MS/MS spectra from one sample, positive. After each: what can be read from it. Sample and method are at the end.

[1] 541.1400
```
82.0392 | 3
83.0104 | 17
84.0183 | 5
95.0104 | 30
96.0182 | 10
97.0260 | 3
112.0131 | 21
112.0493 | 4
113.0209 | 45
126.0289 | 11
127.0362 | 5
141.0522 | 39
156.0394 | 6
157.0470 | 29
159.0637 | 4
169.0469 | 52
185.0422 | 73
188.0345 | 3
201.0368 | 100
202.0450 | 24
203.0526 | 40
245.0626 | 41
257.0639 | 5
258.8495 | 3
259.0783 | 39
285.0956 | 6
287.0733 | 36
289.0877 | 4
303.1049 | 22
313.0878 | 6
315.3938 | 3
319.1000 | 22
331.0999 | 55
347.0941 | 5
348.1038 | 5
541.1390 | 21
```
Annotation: Candidate ion formulas, none certain: C18H30NaO17+ (score 0.14, explains 100%). Retention 130 s.

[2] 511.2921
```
98.0963 | 7 (C6H12N+)
155.1181 | 9 (C8H15N2O+)
165.8768 | 4
177.1547 | 4
221.8294 | 4
251.0705 | 9 (C16H11O3+)
265.0854 | 22 (C17H13O3+)
476.2521 | 7 (C28H34N3O4+ (H2O + NH3 lost))
493.2804 | 100 (C28H37N4O4+ (H2O lost))
511.2883 | 33 (C28H39N4O5+ (precursor))
```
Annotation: Likely formula C28H38N4O5 ([M+H]+, ion C28H39N4O5+). A better scan would help confirm this. Confidence 0.88. Retention 34 s.

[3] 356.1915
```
87.0442 | 9 (C4H7O2+ (piece *CC(=O)OCC))
103.0388 | 100 (C4H7O3+)
103.0751 | 24 (C5H11O2+)
119.0703 | 7 (C5H11O3+ (piece *COCC(=O)OCC))
147.0657 | 6 (C6H11O4+)
163.0964 | 7 (C7H15O4+ (piece *COCCOCC(=O)OCC))
191.0915 | 17 (C8H15O5+ (C6H15NO4 lost))
235.1174 | 8 (C10H19O6+ (C4H11NO3 lost))
242.9175 | 5
265.1277 | 70 (C11H21O7+ (piece *COCCOCCOCCOCCOCC(=O)O))
284.1836 | 5
311.1327 | 20 (C12H23O9+ (C2H7N lost))
339.8727 | 5
356.1915 | 20 (C14H30NO9+ (precursor))
```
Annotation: Likely CCOC(=O)COCCOCCOCCOCCOCC(=O)O (C14H26O9, [M+NH4]+). Class: Carboxylic acids and derivatives. Confidence 0.70. Retention 104 s.
Candidates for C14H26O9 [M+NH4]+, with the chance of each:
  CCOC(=O)COCCOCCOCCOCCOCC(=O)O (70%)
  other (30%)

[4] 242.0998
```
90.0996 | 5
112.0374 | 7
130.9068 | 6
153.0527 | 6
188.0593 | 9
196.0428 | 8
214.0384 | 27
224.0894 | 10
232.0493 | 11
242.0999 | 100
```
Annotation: The ion is C9H17NNaO5+. Retention 41 s.

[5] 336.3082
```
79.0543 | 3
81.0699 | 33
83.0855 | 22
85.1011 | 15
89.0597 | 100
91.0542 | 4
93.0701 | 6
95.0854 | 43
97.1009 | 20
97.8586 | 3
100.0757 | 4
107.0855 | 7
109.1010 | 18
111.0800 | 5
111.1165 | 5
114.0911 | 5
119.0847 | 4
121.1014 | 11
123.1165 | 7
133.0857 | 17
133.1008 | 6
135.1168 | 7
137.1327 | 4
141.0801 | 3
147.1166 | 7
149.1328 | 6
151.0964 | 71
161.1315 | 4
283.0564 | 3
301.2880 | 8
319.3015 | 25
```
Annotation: By mass alone: 135.1168 C10H15+, 133.1008 C10H13+, 123.1165 C9H15+, 121.1014 C9H13+, 109.1010 C8H13+, 107.0855 C8H11+, 97.1009 C7H13+, 95.0854 C7H11+, 93.0701 C7H9+, 89.0597 C4H9O2+, 85.1011 C6H13+, 83.0855 C6H11+, 81.0699 C6H9+. Possible markers: 89.0597 (polyethylene glycol unit). Retention 332 s.

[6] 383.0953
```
185.0418 | 100 (C6H10NaO5+ (C9H10O5 lost))
221.0420 | 44 (C9H10NaO5+ (C6H10O5 lost))
325.8853 | 4
354.8446 | 4
383.0942 | 80 (C15H20NaO10+ (precursor))
```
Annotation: Likely formula C15H20O10 ([M+Na]+, ion C15H20NaO10+). Confidence 0.72. Retention 92 s.
Candidates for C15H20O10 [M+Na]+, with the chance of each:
  Benzoic acid + 1O, 2MeO, O-Hex, COc1cc(C(=O)OC2OC(CO)C(O)C(O)C2O)cc(OC)c1O (25%)
  Glucosyringic acid, COc1cc(C(=O)O)cc(OC)c1OC1OC(CO)C(O)C(O)C1O (8%)
  COc1cc(C(=O)O)cc(CO)c1OC1OC(CO)C(O)C(O)C1O (5%)
  COc1cc(C(=O)OC2OC(CO)C(O)C(O)C2O)cc(O)c1OC (4%)
  COc1cc(OC)c(OC2OC(CO)C(O)C(O)C2O)c(C(=O)O)c1 (3%)
  other (55%)

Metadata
Species: Zea mays, Bacillus subtilis
Acquired on: Q-Exactive
Preparation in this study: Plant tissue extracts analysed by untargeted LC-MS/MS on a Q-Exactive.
Material: root
Time: time point T3
Dataset: Corn Time Laps II
Repository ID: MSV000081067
